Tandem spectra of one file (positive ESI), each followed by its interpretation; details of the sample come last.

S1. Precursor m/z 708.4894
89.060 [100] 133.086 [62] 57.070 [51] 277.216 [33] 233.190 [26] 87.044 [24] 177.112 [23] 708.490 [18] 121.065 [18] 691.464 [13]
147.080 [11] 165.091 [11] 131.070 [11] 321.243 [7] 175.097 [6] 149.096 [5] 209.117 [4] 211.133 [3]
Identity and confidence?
[M+NH4]+ of C36H66O12; best candidate, uncertain: Octoxynol-11, CC(C)(C)CC(C)(C)c1ccc(OCCOCCOCCOCCOCCOCCOCCOCCOCCOCCOCCO)cc1. Likely class: Benzene and substituted derivatives. Estimated probability 0.65. It comes off at 6.3 min.
Fragment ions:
  708.490 precursor
  691.464 C36H67O12+ (loss of NH3)
  321.243 C20H33O3+
  277.216 C18H29O2+
  233.190 C16H25O+
  209.117 C12H17O3+
  177.112 C8H17O4+
  175.097 C8H15O4+
  165.091 C10H13O2+
  149.096 C10H13O+
  147.080 C10H11O+
  133.086 C6H13O3+
  131.070 C6H11O3+
  121.065 C8H9O+
  89.060 C4H9O2+
  87.044 C4H7O2+
  57.070 C4H9+
Ranked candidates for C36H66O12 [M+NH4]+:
  Octoxynol-11, CC(C)(C)CC(C)(C)c1ccc(OCCOCCOCCOCCOCCOCCOCCOCCOCCOCCOCCO)cc1: 0.65
  CCCCCCCCc1ccc(OCCOCCOCCOCCOCCOCCOCCOCCOCCOCCOCCO)cc1: 0.03
  not listed: 0.32

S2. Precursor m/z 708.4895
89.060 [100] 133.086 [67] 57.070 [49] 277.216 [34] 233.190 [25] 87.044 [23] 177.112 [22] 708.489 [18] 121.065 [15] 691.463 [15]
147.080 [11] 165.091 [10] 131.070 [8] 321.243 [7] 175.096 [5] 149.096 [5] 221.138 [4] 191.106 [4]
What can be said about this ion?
[M+NH4]+ of C36H66O12; best candidate, uncertain: Octoxynol-11, CC(C)(C)CC(C)(C)c1ccc(OCCOCCOCCOCCOCCOCCOCCOCCOCCOCCOCCO)cc1. Likely class: Benzene and substituted derivatives. Estimated probability 0.65. It comes off at 7.0 min.
Fragment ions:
  708.489 precursor
  691.463 C36H67O12+ (loss of NH3)
  321.243 C20H33O3+
  277.216 C18H29O2+
  233.190 C16H25O+
  221.138 C10H21O5+
  191.106 C12H15O2+
  177.112 C8H17O4+
  175.096 C8H15O4+
  165.091 C10H13O2+
  149.096 C10H13O+
  147.080 C10H11O+
  133.086 C6H13O3+
  131.070 C6H11O3+
  121.065 C8H9O+
  89.060 C4H9O2+
  87.044 C4H7O2+
  57.070 C4H9+
Ranked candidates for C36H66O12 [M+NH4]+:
  Octoxynol-11, CC(C)(C)CC(C)(C)c1ccc(OCCOCCOCCOCCOCCOCCOCCOCCOCCOCCOCCO)cc1: 0.65
  CCCCCCCCc1ccc(OCCOCCOCCOCCOCCOCCOCCOCCOCCOCCOCCO)cc1: 0.03
  not listed: 0.32

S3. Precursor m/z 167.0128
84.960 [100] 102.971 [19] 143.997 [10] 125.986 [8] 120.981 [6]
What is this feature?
Likely inorganic or metal-containing ion. Estimated probability 0.80. It comes off at 6.8 min.

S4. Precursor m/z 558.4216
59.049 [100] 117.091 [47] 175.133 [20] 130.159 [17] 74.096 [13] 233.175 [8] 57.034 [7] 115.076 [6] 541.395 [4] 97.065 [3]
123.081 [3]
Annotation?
Likely PPG (9), CC(O)COC(C)COC(C)COC(C)COC(C)COC(C)COC(C)COC(C)COC(C)CO (C27H56O10, [M+NH4]+). Likely class: Organooxygen compounds. Estimated probability 0.87. It comes off at 6.1 min.
Fragment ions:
  233.175 C12H25O4+
  175.133 C9H19O3+
  117.091 C6H13O2+
  115.076 C6H11O2+
  59.049 C3H7O+
  57.034 C3H5O+
Ranked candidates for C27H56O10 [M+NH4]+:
  PPG (9), CC(O)COC(C)COC(C)COC(C)COC(C)COC(C)COC(C)COC(C)COC(C)CO: 0.87
  not listed: 0.13

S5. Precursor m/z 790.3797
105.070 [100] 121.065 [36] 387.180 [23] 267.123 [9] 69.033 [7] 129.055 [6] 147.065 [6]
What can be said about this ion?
Likely formula C22H26O6 ([2M+NH4]+, ion C44H56NO12+). This ion alone may not settle the call. Estimated probability 0.89. It comes off at 6.3 min.
Fragment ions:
  387.180 C22H27O6+
  267.123 C14H19O5+
  147.065 C6H11O4+
  129.055 C6H9O3+
  121.065 C8H9O+
  105.070 C8H9+
  69.033 C4H5O+

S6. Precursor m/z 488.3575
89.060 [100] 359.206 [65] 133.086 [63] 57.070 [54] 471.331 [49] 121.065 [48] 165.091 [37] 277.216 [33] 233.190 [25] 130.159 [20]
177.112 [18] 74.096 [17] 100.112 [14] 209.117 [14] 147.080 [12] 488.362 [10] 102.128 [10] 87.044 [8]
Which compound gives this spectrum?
Likely CC(C)(C)CC(C)(C)c1ccc(OCCOCCOCCOCCOCCOCCO)cc1 (C26H46O7, [M+NH4]+). Likely class: Benzene and substituted derivatives. Estimated probability 0.78. It comes off at 6.2 min.
Fragment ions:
  488.362 precursor
  471.331 C26H47O7+ (loss of NH3)
  359.206 C18H31O7+ (piece *c1ccc(OCCOCCOCCOCCOCCOCCO)cc1)
  233.190 C16H25O+ (piece *CCOc1ccc(C(C)(C)CC(C)(C)C)cc1)
  209.117 C12H17O3+
  165.091 C10H13O2+
  147.080 C10H11O+
  121.065 C8H9O+
  87.044 C4H7O2+
  57.070 C4H9+ (piece *C(C)(C)C)
Ranked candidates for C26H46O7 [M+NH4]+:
  CC(C)(C)CC(C)(C)c1ccc(OCCOCCOCCOCCOCCOCCO)cc1: 0.78
  not listed: 0.22

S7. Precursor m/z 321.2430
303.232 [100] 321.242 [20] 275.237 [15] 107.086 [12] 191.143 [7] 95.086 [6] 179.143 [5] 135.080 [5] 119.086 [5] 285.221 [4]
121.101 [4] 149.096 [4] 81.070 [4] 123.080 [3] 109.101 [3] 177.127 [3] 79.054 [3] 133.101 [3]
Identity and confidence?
[M+H]+ of C20H32O3; a weak lead is 12,15-Epoxy-13,14-dimethyloctadeca-12,14,16-trienoic acid, CC=Cc1oc(CCCCCCCCCCC(=O)O)c(C)c1C or something close to it. Estimated probability 0.56. It comes off at 6.5 min.
Fragment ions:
  321.242 precursor
  303.232 C20H31O2+ (loss of H2O)
  285.221 C20H29O+ (loss of 2 H2O)
  275.237 C19H31O+ (loss of CH2O2)
  191.143 C13H19O+ (loss of C7H14O2)
  179.143 C12H19O+ (loss of C8H14O2)
  135.080 C9H11O+ (loss of C11H22O2)
  121.101 C9H13+
  119.086 C9H11+
  107.086 C8H11+
  95.086 C7H11+
Ranked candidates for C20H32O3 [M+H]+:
  12,15-Epoxy-13,14-dimethyloctadeca-12,14,16-trienoic acid, CC=Cc1oc(CCCCCCCCCCC(=O)O)c(C)c1C: 0.56
  6-Oxocativic acid, CC1=CC(=O)C2C(C)(C)CCCC2(C)C1CCC(C)CC(=O)O: 0.06
  not listed: 0.38

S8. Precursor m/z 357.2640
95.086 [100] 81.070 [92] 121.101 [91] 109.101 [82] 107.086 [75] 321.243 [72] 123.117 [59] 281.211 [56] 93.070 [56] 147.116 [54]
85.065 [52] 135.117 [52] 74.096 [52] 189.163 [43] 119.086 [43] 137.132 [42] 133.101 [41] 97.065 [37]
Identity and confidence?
Likely formula C20H36O5 ([M+H]+, ion C20H37O5+). Estimated probability 0.85. It comes off at 6.0 min.
Fragment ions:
  321.243 C20H33O3+ (loss of 2 H2O)
  281.211 C17H29O3+ (loss of C3H8O2)
  189.163 C14H21+ (loss of C6H16O5)
  147.116 C11H15+
  137.132 C10H17+
  135.117 C10H15+
  133.101 C10H13+
  123.117 C9H15+
  121.101 C9H13+
  119.086 C9H11+
  109.101 C8H13+
  107.086 C8H11+
  97.065 C6H9O+
  95.086 C7H11+
  93.070 C7H9+
  85.065 C5H9O+
  81.070 C6H9+

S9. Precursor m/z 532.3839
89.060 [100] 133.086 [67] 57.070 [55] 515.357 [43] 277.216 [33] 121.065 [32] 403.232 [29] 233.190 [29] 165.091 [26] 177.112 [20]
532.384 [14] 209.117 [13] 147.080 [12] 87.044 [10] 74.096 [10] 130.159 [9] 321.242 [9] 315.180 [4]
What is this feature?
[M+NH4]+ of C28H50O8; best candidate, uncertain: CC(C)(C)CC(C)(C)c1ccc(OCCOCCOCCOCCOCCOCCOCCO)cc1. Estimated probability 0.66. It comes off at 6.7 min.
Fragment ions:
  532.384 precursor
  515.357 C28H51O8+ (loss of NH3)
  403.232 C20H35O8+ (loss of C8H19N)
  277.216 C18H29O2+
  233.190 C16H25O+
  209.117 C12H17O3+
  165.091 C10H13O2+
  147.080 C10H11O+
  121.065 C8H9O+
  87.044 C4H7O2+
  57.070 C4H9+
Ranked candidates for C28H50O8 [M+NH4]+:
  CC(C)(C)CC(C)(C)c1ccc(OCCOCCOCCOCCOCCOCCOCCO)cc1: 0.66
  not listed: 0.34

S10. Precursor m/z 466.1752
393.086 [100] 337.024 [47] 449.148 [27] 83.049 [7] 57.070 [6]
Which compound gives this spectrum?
Neutral losses: NH3 to 449.148. Low-mass fragments fit 83.049 C5H7O+, 57.070 C4H9+. No confident formula. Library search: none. It comes off at 6.7 min.

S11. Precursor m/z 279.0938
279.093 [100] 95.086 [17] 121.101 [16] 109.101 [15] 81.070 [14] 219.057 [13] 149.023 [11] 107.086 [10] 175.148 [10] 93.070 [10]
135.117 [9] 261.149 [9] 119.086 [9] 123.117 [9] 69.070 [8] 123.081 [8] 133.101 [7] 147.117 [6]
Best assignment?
Best ion formula, uncertain: C18H16OP+. This scan alone may not settle the call. It comes off at 5.9 min.

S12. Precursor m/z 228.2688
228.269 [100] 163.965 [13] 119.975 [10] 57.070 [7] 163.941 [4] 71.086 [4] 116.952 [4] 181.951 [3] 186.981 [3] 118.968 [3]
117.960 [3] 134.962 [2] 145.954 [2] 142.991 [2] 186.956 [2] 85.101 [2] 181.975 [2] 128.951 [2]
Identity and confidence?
Best ion formula, uncertain: C15H34N+. It comes off at 6.5 min.

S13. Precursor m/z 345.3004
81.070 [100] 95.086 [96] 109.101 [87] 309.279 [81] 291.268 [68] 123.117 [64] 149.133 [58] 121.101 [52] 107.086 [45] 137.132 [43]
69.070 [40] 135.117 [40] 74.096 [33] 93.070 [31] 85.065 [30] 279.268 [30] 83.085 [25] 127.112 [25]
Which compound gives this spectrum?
Likely formula C20H40O4 ([M+H]+, ion C20H41O4+). Estimated probability 0.87. It comes off at 7.0 min.
Fragment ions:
  309.279 C20H37O2+ (loss of 2 H2O)
  291.268 C20H35O+ (loss of 3 H2O)
  279.268 C19H35O+ (loss of CH6O3)
  149.133 C11H17+ (loss of C9H24O4)
  137.132 C10H17+
  135.117 C10H15+
  127.112 C8H15O+
  123.117 C9H15+
  121.101 C9H13+
  109.101 C8H13+
  107.086 C8H11+
  95.086 C7H11+
  93.070 C7H9+
  85.065 C5H9O+
  83.085 C6H11+
  81.070 C6H9+
  69.070 C5H9+

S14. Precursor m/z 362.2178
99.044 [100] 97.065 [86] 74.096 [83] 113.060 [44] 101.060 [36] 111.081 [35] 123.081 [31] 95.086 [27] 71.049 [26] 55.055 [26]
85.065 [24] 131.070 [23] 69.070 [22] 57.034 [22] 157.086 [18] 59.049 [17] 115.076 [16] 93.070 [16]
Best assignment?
Best ion formula, uncertain: C17H32NO7+. Estimated probability 0.59. It comes off at 6.5 min.
Fragment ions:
  157.086 C8H13O3+
  131.070 C6H11O3+
  123.081 C8H11O+
  115.076 C6H11O2+
  113.060 C6H9O2+
  111.081 C7H11O+
  101.060 C5H9O2+
  99.044 C5H7O2+
  97.065 C6H9O+
  95.086 C7H11+
  93.070 C7H9+
  85.065 C5H9O+
  71.049 C4H7O+
  69.070 C5H9+
  59.049 C3H7O+
  57.034 C3H5O+
  55.055 C4H7+

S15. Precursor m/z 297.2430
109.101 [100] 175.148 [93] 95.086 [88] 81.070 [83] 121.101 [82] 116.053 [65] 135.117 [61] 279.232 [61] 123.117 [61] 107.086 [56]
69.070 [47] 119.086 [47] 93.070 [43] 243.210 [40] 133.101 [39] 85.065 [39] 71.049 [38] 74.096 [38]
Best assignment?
Likely formula C18H32O3 ([M+H]+, ion C18H33O3+). Estimated probability 0.71. It comes off at 5.8 min.
Fragment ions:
  279.232 C18H31O2+ (loss of H2O)
  243.210 C18H27+ (loss of 3 H2O)
  135.117 C10H15+ (loss of C8H18O3)
  133.101 C10H13+ (loss of C8H20O3)
  123.117 C9H15+ (loss of C9H18O3)
  121.101 C9H13+ (loss of C9H20O3)
  119.086 C9H11+ (loss of C9H22O3)
  109.101 C8H13+ (loss of C10H20O3)
  107.086 C8H11+ (loss of C10H22O3)
  95.086 C7H11+
  93.070 C7H9+
  85.065 C5H9O+
  81.070 C6H9+
  71.049 C4H7O+
  69.070 C5H9+

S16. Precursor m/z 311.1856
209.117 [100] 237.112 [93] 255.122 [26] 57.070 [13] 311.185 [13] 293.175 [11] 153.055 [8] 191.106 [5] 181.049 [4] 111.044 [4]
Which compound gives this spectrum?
Likely formula C17H26O5 ([M+H]+, ion C17H27O5+). Estimated probability 0.83. It comes off at 6.5 min.
Fragment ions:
  311.185 precursor
  293.175 C17H25O4+ (loss of H2O)
  255.122 C13H19O5+ (loss of C4H8)
  237.112 C13H17O4+ (loss of C4H10O)
  209.117 C12H17O3+ (loss of C5H10O2)
  191.106 C12H15O2+ (loss of C5H12O3)
  181.049 C9H9O4+ (loss of C8H18O)
  153.055 C8H9O3+ (loss of C9H18O2)
  57.070 C4H9+

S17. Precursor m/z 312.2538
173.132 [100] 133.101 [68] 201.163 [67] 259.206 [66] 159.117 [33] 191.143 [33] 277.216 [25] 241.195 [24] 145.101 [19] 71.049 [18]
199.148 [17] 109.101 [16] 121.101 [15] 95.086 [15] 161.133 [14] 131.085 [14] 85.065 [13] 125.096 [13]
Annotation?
Likely formula C18H30O3 ([M+NH4]+, ion C18H34NO3+). Estimated probability 0.91. It comes off at 6.9 min.
Fragment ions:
  277.216 C18H29O2+ (loss of H2O + NH3)
  259.206 C18H27O+ (loss of 2 H2O + NH3)
  241.195 C18H25+ (loss of H9NO3)
  201.163 C15H21+ (loss of C3H13NO3)
  199.148 C15H19+ (loss of C3H15NO3)
  161.133 C12H17+ (loss of C6H17NO3)
  159.117 C12H15+ (loss of C6H19NO3)
  145.101 C11H13+ (loss of C7H21NO3)
  133.101 C10H13+ (loss of C8H21NO3)
  131.085 C10H11+ (loss of C8H23NO3)
  125.096 C8H13O+ (loss of C10H21NO2)
  121.101 C9H13+ (loss of C9H21NO3)
  109.101 C8H13+
  95.086 C7H11+
  85.065 C5H9O+
  71.049 C4H7O+

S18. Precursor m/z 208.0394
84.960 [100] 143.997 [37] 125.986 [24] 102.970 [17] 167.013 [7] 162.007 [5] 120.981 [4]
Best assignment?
Likely calcium adduct ion: CaC7H10N3O2+. Estimated probability 0.80. It comes off at 6.4 min.

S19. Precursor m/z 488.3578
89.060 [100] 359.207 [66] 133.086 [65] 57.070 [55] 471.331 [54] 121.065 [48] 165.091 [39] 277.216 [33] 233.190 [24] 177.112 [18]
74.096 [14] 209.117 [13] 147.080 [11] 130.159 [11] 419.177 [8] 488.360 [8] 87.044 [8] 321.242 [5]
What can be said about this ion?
Likely CC(C)(C)CC(C)(C)c1ccc(OCCOCCOCCOCCOCCOCCO)cc1 (C26H46O7, [M+NH4]+). Likely class: Benzene and substituted derivatives. Estimated probability 0.78. It comes off at 6.7 min.
Fragment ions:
  488.360 precursor
  471.331 C26H47O7+ (loss of NH3)
  359.207 C18H31O7+ (piece *c1ccc(OCCOCCOCCOCCOCCOCCO)cc1)
  233.190 C16H25O+ (piece *CCOc1ccc(C(C)(C)CC(C)(C)C)cc1)
  209.117 C12H17O3+
  165.091 C10H13O2+
  147.080 C10H11O+
  121.065 C8H9O+
  87.044 C4H7O2+
  57.070 C4H9+ (piece *C(C)(C)C)
Ranked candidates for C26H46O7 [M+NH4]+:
  CC(C)(C)CC(C)(C)c1ccc(OCCOCCOCCOCCOCCOCCO)cc1: 0.78
  not listed: 0.22

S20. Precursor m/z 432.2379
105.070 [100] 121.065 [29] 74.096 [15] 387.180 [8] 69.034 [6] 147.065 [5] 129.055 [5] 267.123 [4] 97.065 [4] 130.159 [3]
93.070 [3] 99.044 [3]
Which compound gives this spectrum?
Best ion formula, uncertain: C24H34NO6+. This scan alone may not settle the call. Estimated probability 0.79. It comes off at 6.3 min.
Fragment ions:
  387.180 C22H27O6+ (loss of C2H7N)
  267.123 C14H19O5+ (loss of C10H15NO)
  147.065 C6H11O4+
  129.055 C6H9O3+
  121.065 C8H9O+
  105.070 C8H9+
  74.096 C4H12N+
  69.034 C4H5O+

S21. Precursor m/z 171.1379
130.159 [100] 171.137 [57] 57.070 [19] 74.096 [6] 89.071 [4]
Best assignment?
Best ion formula, uncertain: C10H19O2+. Much of the strong signal is not assigned to this ion. It comes off at 6.4 min.

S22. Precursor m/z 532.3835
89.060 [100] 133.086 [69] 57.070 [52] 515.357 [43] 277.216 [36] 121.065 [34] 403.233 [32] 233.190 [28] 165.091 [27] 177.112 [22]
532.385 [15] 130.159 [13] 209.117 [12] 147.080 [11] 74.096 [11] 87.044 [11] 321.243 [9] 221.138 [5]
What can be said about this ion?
[M+NH4]+ of C28H50O8; best candidate, uncertain: CC(C)(C)CC(C)(C)c1ccc(OCCOCCOCCOCCOCCOCCOCCO)cc1. Estimated probability 0.67. It comes off at 6.3 min.
Fragment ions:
  532.385 precursor
  515.357 C28H51O8+ (loss of NH3)
  403.233 C20H35O8+ (loss of C8H19N)
  277.216 C18H29O2+
  233.190 C16H25O+
  209.117 C12H17O3+
  165.091 C10H13O2+
  147.080 C10H11O+
  121.065 C8H9O+
  87.044 C4H7O2+
  57.070 C4H9+
Ranked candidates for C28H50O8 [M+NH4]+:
  CC(C)(C)CC(C)(C)c1ccc(OCCOCCOCCOCCOCCOCCOCCO)cc1: 0.67
  not listed: 0.33

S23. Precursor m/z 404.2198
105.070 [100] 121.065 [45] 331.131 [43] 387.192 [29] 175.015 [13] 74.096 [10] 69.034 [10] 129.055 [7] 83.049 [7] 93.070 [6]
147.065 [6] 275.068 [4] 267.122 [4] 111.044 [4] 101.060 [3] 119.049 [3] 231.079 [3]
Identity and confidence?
Neutral losses: NH3 to 387.192. Low-mass fragments fit 121.065 C8H9O+, 105.070 C8H9+, 93.070 C7H9+, 74.096 C4H12N+. Tentative formulas, best first: C19H35NO6P+ (score 0.17, explains 100%). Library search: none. It comes off at 6.7 min.

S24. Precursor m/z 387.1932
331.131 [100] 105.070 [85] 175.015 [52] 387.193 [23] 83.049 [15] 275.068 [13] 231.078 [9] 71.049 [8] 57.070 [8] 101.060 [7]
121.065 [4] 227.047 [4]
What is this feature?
Best ion formula, uncertain: C21H27N2O5+. This scan alone may not settle the call. Estimated probability 0.72. It comes off at 6.7 min.
Fragment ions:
  387.193 precursor
  331.131 C17H19N2O5+ (loss of C4H8)
  275.068 C13H11N2O5+ (loss of C8H16)
  121.065 C8H9O+
  105.070 C8H9+
  101.060 C5H9O2+
  83.049 C5H7O+
  71.049 C4H7O+
  57.070 C4H9+

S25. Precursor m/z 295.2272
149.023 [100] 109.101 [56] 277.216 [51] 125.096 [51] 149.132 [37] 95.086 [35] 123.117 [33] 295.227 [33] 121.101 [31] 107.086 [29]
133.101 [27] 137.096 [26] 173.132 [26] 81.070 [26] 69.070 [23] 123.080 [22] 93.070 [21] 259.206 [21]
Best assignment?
Ion formula C18H31O3+; adduct and structure open. Estimated probability 1.00. It comes off at 6.4 min.
Fragment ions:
  295.227 precursor
  277.216 C18H29O2+ (loss of H2O)
  259.206 C18H27O+ (loss of 2 H2O)
  149.132 C11H17+ (loss of C7H14O3)
  137.096 C9H13O+ (loss of C9H18O2)
  133.101 C10H13+ (loss of C8H18O3)
  125.096 C8H13O+ (loss of C10H18O2)
  123.117 C9H15+ (loss of C9H16O3)
  123.080 C8H11O+ (loss of C10H20O2)
  121.101 C9H13+ (loss of C9H18O3)
  109.101 C8H13+ (loss of C10H18O3)
  107.086 C8H11+ (loss of C10H20O3)
  95.086 C7H11+
  93.070 C7H9+
  81.070 C6H9+
  69.070 C5H9+

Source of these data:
Organism listed for the study: Cyanobacteria
MS platform: Q Exactive
Study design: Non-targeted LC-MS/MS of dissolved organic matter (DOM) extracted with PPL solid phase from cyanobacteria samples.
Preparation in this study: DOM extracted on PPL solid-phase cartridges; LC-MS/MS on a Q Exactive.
Extract: PPL solid phase extraction
Material: dissolved organic matter PPL extract
Project: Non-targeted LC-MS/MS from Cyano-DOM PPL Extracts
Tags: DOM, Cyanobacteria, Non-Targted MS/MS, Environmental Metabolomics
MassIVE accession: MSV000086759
